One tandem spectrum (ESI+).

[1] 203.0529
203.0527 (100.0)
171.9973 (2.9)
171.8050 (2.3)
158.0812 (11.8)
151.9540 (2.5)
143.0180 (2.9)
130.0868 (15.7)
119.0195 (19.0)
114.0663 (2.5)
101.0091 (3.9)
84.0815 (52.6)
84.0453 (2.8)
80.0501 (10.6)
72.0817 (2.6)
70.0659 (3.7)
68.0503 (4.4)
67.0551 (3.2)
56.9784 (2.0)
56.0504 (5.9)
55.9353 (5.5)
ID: Low-mass fragments fit 84.0453 C4H6NO+, 80.0501 C5H6N+, 68.0503 C4H6N+. No formula scored well. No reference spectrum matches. Observed at 1.3 min. Collision energy 60.

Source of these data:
Instrument: Thermo Q Exactive Orbitrap
Preparation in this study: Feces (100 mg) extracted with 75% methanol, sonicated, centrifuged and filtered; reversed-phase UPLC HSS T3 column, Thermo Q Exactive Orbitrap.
Run details: run type: pooled QC; duration: 2 weeks; chromatography: Reversed phase; ACQUITY UPLC HSS T3 (100 x 2.1mm, 1.8um); material: Feces
Study: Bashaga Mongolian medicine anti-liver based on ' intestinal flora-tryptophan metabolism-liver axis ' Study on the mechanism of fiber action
